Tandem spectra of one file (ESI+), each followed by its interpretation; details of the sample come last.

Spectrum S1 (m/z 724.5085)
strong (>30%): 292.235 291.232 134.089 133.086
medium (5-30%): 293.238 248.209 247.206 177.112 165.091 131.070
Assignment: Low-mass fragments fit 133.086 C6H13O3+, 131.070 C6H11O3+. Commonly read as 133.086 (polyethylene glycol unit), though other structures fit. No confident formula. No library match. Retention time: 842 s.

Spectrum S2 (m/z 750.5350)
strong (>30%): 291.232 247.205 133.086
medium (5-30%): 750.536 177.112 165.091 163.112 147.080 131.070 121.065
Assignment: Tentative formulas, best first: C39H76NO12+ (score 0.61, explains 97%). Assuming C39H76NO12+: main product ions: 291.232 C19H31O2+, 247.205 C17H27O+, 177.112 C8H17O4+, 165.091 C10H13O2+, 163.112 C11H15O+, 147.080 C10H11O+, 133.086 C6H13O3+, 131.070 C6H11O3+, 121.065 C8H9O+. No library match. Retention time: 821 s.

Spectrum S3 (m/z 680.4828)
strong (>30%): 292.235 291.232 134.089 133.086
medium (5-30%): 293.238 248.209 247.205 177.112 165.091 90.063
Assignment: Low-mass fragments fit 133.086 C6H13O3+. Commonly read as 133.086 (polyethylene glycol unit), though other structures fit. No confident formula. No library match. Retention time: 849 s.

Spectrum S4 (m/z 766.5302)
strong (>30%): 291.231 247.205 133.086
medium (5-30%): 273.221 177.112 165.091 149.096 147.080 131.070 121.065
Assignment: [M+NH4]+ of C39H72O13; a weak lead is CCCCCCCCCc1ccc(OCCOCCOCCOCCOCCOCCOCCOCCOCCOCCOCCOCCO)cc1 or something close to it. (p = 0.53). Retention time: 861 s.
Possible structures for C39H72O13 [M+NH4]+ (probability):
- CCCCCCCCCc1ccc(OCCOCCOCCOCCOCCOCCOCCOCCOCCOCCOCCOCCO)cc1, p=20%
- CCC(C)CCC(CC)c1ccc(OCCOCCOCCOCCOCCOCCOCCOCCOCCOCCOCCOCCO)cc1, p=4%
- CCCCCCC(C)(C)c1ccc(OCCOCCOCCOCCOCCOCCOCCOCCOCCOCCOCCOCCO)cc1, p=3%
- none of these, p=73%
Fragment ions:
- 291.231: C19H31O2+
- 273.221: C19H29O+
- 247.205: C17H27O+
- 177.112: C8H17O4+
- 165.091: C10H13O2+
- 149.096: C10H13O+
- 147.080: C10H11O+
- 133.086: C6H13O3+
- 131.070: C6H11O3+
- 121.065: C8H9O+

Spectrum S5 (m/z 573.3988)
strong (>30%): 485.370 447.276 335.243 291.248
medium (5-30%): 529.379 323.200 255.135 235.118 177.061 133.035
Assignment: Ion formula probably C31H57O9+. This scan alone may not settle the call. Much of the strong signal is not assigned to this ion. Retention time: 887 s.

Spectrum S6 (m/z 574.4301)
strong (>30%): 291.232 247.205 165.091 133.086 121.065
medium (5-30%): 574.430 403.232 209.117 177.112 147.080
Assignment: Ion formula probably C31H60NO8+. (p = 0.56). Retention time: 876 s.
Fragment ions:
- 574.430: C31H60NO8+ precursor
- 403.232: C20H35O8+
- 291.232: C19H31O2+
- 247.205: C17H27O+
- 209.117: C12H17O3+
- 165.091: C10H13O2+
- 147.080: C10H11O+
- 121.065: C8H9O+

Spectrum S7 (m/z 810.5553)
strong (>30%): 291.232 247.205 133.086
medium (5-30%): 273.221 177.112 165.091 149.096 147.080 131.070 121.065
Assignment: [M+NH4]+ of C41H76O14; a weak lead is CCCCCCCCCc1ccc(OCCOCCOCCOCCOCCOCCOCCOCCOCCOCCOCCOCCOCCO)cc1 or something close to it. (p = 0.53). Retention time: 854 s.
Possible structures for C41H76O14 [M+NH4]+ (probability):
- CCCCCCCCCc1ccc(OCCOCCOCCOCCOCCOCCOCCOCCOCCOCCOCCOCCOCCO)cc1, p=33%
- CCC(C)CCC(CC)c1ccc(OCCOCCOCCOCCOCCOCCOCCOCCOCCOCCOCCOCCOCCO)cc1, p=6%
- CCCCCCC(C)(C)c1ccc(OCCOCCOCCOCCOCCOCCOCCOCCOCCOCCOCCOCCOCCO)cc1, p=5%
- CCCCCC(C)(CC)c1ccc(OCCOCCOCCOCCOCCOCCOCCOCCOCCOCCOCCOCCOCCO)cc1, p=4%
- none of these, p=52%
Fragment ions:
- 291.232: C19H31O2+
- 273.221: C19H29O+
- 247.205: C17H27O+
- 177.112: C8H17O4+
- 165.091: C10H13O2+
- 149.096: C10H13O+
- 147.080: C10H11O+
- 133.086: C6H13O3+
- 131.070: C6H11O3+
- 121.065: C8H9O+

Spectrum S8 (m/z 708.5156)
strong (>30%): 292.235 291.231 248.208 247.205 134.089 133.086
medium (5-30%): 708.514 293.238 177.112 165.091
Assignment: Low-mass fragments fit 133.086 C6H13O3+. Commonly read as 133.086 (polyethylene glycol unit), though other structures fit. No confident formula. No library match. Retention time: 867 s.

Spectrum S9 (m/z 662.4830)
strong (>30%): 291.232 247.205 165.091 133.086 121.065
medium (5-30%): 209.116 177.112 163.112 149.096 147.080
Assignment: Likely formula C35H64O10 ([M+NH4]+, ion C35H68NO10+). (p = 0.84). Retention time: 852 s.
Possible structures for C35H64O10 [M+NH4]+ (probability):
- CCCCCCCCCc1ccc(OCCOCCOCCOCCOCCOCCOCCOCCOCCOCC)cc1, p=18%
- CCCCCCCCCCCc1ccc(OCCOCCOCCOCCOCCOCCOCCOCCOCCO)cc1 (in silico), p=4%
- none of these, p=78%
Fragment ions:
- 291.232: C19H31O2+
- 247.205: C17H27O+
- 209.116: C12H17O3+
- 165.091: C10H13O2+
- 163.112: C11H15O+
- 149.096: C10H13O+
- 147.080: C10H11O+
- 121.065: C8H9O+

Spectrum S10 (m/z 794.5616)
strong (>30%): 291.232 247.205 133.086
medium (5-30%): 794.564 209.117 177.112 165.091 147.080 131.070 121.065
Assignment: Low-mass fragments fit 133.086 C6H13O3+, 131.070 C6H11O3+, 121.065 C8H9O+. Commonly read as 133.086 (polyethylene glycol unit), though other structures fit. No confident formula. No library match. Retention time: 810 s.

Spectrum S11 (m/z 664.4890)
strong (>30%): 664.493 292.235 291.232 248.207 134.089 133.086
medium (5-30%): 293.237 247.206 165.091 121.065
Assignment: Ion formula probably C35H68NO10+. What was isolated is the M+2 isotope of that ion. (p = 0.63). Retention time: 878 s.

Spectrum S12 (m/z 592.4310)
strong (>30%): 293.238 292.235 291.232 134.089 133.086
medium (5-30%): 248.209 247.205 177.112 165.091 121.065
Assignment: Low-mass fragments fit 133.086 C6H13O3+, 121.065 C8H9O+. Commonly read as 133.086 (polyethylene glycol unit), though other structures fit. No confident formula. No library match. Retention time: 881 s.

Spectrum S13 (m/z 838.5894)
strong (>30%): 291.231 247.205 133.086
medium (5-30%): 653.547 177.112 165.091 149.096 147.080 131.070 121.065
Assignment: Low-mass fragments fit 133.086 C6H13O3+, 131.070 C6H11O3+, 121.065 C8H9O+. Commonly read as 133.086 (polyethylene glycol unit), though other structures fit. No confident formula. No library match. Retention time: 861 s.

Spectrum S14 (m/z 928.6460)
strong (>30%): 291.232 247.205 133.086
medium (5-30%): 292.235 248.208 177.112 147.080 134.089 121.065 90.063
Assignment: Low-mass fragments fit 133.086 C6H13O3+. Commonly read as 133.086 (polyethylene glycol unit), though other structures fit. No confident formula. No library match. Retention time: 814 s.

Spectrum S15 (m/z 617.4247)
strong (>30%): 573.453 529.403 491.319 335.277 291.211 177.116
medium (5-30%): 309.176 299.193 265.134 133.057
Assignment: Composition C33H61O10+; not identified further. This scan alone may not settle the call. Much of the strong signal is not assigned to this ion. Retention time: 876 s.

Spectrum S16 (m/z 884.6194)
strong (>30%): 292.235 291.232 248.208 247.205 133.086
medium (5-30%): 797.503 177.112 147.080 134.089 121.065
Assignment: Low-mass fragments fit 133.086 C6H13O3+, 121.065 C8H9O+. Commonly read as 133.086 (polyethylene glycol unit), though other structures fit. No confident formula. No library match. Retention time: 818 s.

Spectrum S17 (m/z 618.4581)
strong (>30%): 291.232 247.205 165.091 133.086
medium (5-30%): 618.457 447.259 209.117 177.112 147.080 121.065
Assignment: Low-mass fragments fit 133.086 C6H13O3+, 121.065 C8H9O+. Commonly read as 133.086 (polyethylene glycol unit), though other structures fit. Tentative formulas, best first: C33H64NO9+ (score 0.10, explains 94%). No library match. Retention time: 863 s.

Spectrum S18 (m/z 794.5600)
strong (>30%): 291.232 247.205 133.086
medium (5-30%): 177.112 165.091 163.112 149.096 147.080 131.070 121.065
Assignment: Low-mass fragments fit 163.112 C11H15O+, 133.086 C6H13O3+, 131.070 C6H11O3+, 121.065 C8H9O+. Commonly read as 133.086 (polyethylene glycol unit), though other structures fit. No confident formula. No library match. Retention time: 875 s.

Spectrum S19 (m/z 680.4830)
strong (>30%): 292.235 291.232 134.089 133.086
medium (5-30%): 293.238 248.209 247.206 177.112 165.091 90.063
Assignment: Low-mass fragments fit 133.086 C6H13O3+. Commonly read as 133.086 (polyethylene glycol unit), though other structures fit. No confident formula. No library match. Retention time: 904 s.

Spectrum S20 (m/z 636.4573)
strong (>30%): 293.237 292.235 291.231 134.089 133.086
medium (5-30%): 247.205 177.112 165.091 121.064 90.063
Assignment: [M+NH4]+ of C33H60O10; a weak lead is Nonoxynol-9, CCCCCCCCCc1ccc(OCCOCCOCCOCCOCCOCCOCCOCCOCCO)cc1 or something close to it. What was isolated is the M+2 isotope of that ion. (p = 0.66). Retention time: 868 s.

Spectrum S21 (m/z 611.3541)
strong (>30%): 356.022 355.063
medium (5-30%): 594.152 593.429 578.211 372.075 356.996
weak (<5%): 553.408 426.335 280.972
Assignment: Ion formula probably C31H56KO9+. Another ion of the same compound would help confirm this. Retention time: 892 s.

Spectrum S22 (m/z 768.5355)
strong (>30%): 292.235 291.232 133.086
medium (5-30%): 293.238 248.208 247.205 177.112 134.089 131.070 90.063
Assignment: Low-mass fragments fit 133.086 C6H13O3+. Commonly read as 133.086 (polyethylene glycol unit), though other structures fit. No confident formula. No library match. Retention time: 835 s.

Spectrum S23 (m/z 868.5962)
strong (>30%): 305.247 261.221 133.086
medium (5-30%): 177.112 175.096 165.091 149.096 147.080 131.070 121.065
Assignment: Low-mass fragments fit 133.086 C6H13O3+, 131.070 C6H11O3+, 121.065 C8H9O+. Commonly read as 133.086 (polyethylene glycol unit), though other structures fit. No confident formula. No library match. Retention time: 897 s.

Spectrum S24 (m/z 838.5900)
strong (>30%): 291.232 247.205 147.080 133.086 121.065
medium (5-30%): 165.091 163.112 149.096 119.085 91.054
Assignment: Low-mass fragments fit 163.112 C11H15O+, 133.086 C6H13O3+, 121.065 C8H9O+, 119.085 C9H11+, 91.054 C7H7+. Commonly read as 133.086 (polyethylene glycol unit), though other structures fit. No confident formula. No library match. Retention time: 805 s.

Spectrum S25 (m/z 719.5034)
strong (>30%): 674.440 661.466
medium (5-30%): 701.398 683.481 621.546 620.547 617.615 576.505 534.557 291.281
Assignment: Composition C37H71N2O11+; not identified further. Another ion of the same compound would help confirm this. Retention time: 885 s.

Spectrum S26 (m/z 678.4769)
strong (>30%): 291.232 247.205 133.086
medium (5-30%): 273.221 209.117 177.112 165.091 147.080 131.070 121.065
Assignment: [M+NH4]+ of C35H64O11; a weak lead is CCCCCCCCCc1ccc(OCCOCCOCCOCCOCCOCCOCCOCCOCCOCCO)cc1 or something close to it. (p = 0.53). Retention time: 824 s.
Possible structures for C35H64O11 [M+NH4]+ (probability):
- CCCCCCCCCc1ccc(OCCOCCOCCOCCOCCOCCOCCOCCOCCOCCO)cc1, p=18%
- CC(C)CC(C)CC(C)c1ccc(OCCOCCOCCOCCOCCOCCOCCOCCOCCOCCO)cc1, p=6%
- CCC(C)CCC(CC)c1ccc(OCCOCCOCCOCCOCCOCCOCCOCCOCCOCCO)cc1, p=6%
- CCCCCCC(C)(C)c1ccc(OCCOCCOCCOCCOCCOCCOCCOCCOCCOCCO)cc1, p=4%
- CC(C)CCCCCCc1ccc(OCCOCCOCCOCCOCCOCCOCCOCCOCCOCCO)cc1, p=3%
- none of these, p=63%
Fragment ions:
- 291.232: C19H31O2+
- 273.221: C19H29O+
- 247.205: C17H27O+
- 209.117: C12H17O3+
- 177.112: C8H17O4+
- 165.091: C10H13O2+
- 147.080: C10H11O+
- 133.086: C6H13O3+
- 131.070: C6H11O3+
- 121.065: C8H9O+

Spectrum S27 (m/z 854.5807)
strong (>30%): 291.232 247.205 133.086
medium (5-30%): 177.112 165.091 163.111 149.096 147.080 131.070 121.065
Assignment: [M+NH4]+ of C43H80O15; a weak lead is CCCCCCCCCc1ccc(OCCOCCOCCOCCOCCOCCOCCOCCOCCOCCOCCOCCOCCOCCO)cc1 or something close to it. (p = 0.52). Retention time: 851 s.
Possible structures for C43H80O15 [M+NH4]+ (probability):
- CCCCCCCCCc1ccc(OCCOCCOCCOCCOCCOCCOCCOCCOCCOCCOCCOCCOCCOCCO)cc1, p=12%
- CCC(C)CCC(CC)c1ccc(OCCOCCOCCOCCOCCOCCOCCOCCOCCOCCOCCOCCOCCOCCO)cc1, p=4%
- CCCCCCC(C)(C)c1ccc(OCCOCCOCCOCCOCCOCCOCCOCCOCCOCCOCCOCCOCCOCCO)cc1, p=3%
- none of these, p=81%
Fragment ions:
- 291.232: C19H31O2+
- 247.205: C17H27O+
- 177.112: C8H17O4+
- 165.091: C10H13O2+
- 163.111: C11H15O+
- 149.096: C10H13O+
- 147.080: C10H11O+
- 133.086: C6H13O3+
- 131.070: C6H11O3+
- 121.065: C8H9O+

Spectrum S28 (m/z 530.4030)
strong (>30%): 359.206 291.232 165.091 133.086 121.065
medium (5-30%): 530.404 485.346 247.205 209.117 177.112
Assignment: Losses from the precursor: C2H7N to 485.346. Tentative formulas, best first: C29H56NO7+ (score 0.61, explains 81%). Assuming C29H56NO7+: fragments: 485.346 C27H49O7+, 359.206 C18H31O7+, 291.232 C19H31O2+, 247.205 C17H27O+, 209.117 C12H17O3+, 165.091 C10H13O2+, 121.065 C8H9O+. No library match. Retention time: 896 s.

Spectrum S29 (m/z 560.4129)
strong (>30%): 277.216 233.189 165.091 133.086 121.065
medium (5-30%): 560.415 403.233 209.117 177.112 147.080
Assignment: Tentatively CCOCCOCCOCCOCCOCCOCCOCCOc1ccc(C(C)(C)CC(C)(C)C)cc1 (C30H54O8, [M+NH4]+). (p = 0.50). Retention time: 806 s.
Possible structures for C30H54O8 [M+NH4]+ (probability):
- CCOCCOCCOCCOCCOCCOCCOCCOc1ccc(C(C)(C)CC(C)(C)C)cc1, p=50%
- none of these, p=50%
Fragment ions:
- 560.415: C30H58NO8+ precursor
- 403.233: C20H35O8+
- 277.216: C18H29O2+
- 233.189: C16H25O+
- 209.117: C12H17O3+
- 165.091: C10H13O2+
- 147.080: C10H11O+
- 121.065: C8H9O+

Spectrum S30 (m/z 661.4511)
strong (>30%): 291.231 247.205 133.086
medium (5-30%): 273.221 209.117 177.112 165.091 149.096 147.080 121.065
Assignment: [M+H]+ of C35H64O11; a weak lead is CCCCCCCCCc1ccc(OCCOCCOCCOCCOCCOCCOCCOCCOCCOCCO)cc1 or something close to it. (p = 0.52). Retention time: 870 s.
Possible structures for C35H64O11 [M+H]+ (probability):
- CCCCCCCCCc1ccc(OCCOCCOCCOCCOCCOCCOCCOCCOCCOCCO)cc1, p=41%
- CCCCCCCCCc1ccccc1OCCOCCOCCOCCOCCOCCOCCOCCOCCOCCO, p=4%
- none of these, p=55%
Fragment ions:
- 291.231: C19H31O2+
- 273.221: C19H29O+
- 247.205: C17H27O+
- 209.117: C12H17O3+
- 177.112: C8H17O4+
- 165.091: C10H13O2+
- 149.096: C10H13O+
- 147.080: C10H11O+
- 133.086: C6H13O3+
- 121.065: C8H9O+

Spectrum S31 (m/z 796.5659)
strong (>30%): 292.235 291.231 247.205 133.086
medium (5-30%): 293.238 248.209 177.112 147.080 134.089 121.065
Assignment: Low-mass fragments fit 133.086 C6H13O3+, 121.065 C8H9O+. Commonly read as 133.086 (polyethylene glycol unit), though other structures fit. No confident formula. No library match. Retention time: 844 s.

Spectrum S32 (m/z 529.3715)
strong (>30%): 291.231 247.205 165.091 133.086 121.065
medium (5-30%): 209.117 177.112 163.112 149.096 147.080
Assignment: [M+H]+ of C29H52O8; a weak lead is CCCCCCCCCc1ccc(OCCOCCOCCOCCOCCOCCOCCO)cc1 or something close to it. (p = 0.51). Retention time: 900 s.
Possible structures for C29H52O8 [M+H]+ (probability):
- CCCCCCCCCc1ccc(OCCOCCOCCOCCOCCOCCOCCO)cc1, p=38%
- CCCCCCC(C)(C)c1ccc(OCCOCCOCCOCCOCCOCCOCCO)cc1, p=7%
- CCCCCCCCCc1ccccc1OCCOCCOCCOCCOCCOCCOCCO, p=5%
- none of these, p=50%
Fragment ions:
- 291.231: C19H31O2+
- 247.205: C17H27O+
- 209.117: C12H17O3+
- 165.091: C10H13O2+
- 163.112: C11H15O+
- 149.096: C10H13O+
- 147.080: C10H11O+
- 121.065: C8H9O+

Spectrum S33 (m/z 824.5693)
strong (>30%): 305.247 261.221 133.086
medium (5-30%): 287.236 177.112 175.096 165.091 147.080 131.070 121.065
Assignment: Ion formula probably C42H82NO14+. (p = 0.66). Retention time: 901 s.
Possible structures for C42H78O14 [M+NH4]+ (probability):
- CCCCCCCCCCc1ccc(OCCOCCOCCOCCOCCOCCOCCOCCOCCOCCOCCOCCOCCO)cc1 (in silico), p=19%
- none of these, p=81%
Fragment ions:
- 305.247: C20H33O2+
- 287.236: C20H31O+
- 261.221: C18H29O+
- 177.112: C8H17O4+
- 175.096: C8H15O4+
- 165.091: C10H13O2+
- 147.080: C10H11O+
- 133.086: C6H13O3+
- 131.070: C6H11O3+
- 121.065: C8H9O+

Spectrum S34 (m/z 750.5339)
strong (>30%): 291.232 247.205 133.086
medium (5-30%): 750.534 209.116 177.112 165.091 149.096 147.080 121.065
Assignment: Low-mass fragments fit 149.096 C10H13O+, 133.086 C6H13O3+, 121.065 C8H9O+. Commonly read as 133.086 (polyethylene glycol unit), though other structures fit. No confident formula. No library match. Retention time: 880 s.

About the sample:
Sample origin: Mus musculus
MS platform: LTQ Orbitrap Velos Pro
Preparation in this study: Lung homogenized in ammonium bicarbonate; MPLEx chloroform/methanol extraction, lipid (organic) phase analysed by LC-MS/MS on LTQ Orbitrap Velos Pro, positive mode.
Material: lung
Method: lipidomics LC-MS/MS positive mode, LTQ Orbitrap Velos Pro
Time: 1 days
Data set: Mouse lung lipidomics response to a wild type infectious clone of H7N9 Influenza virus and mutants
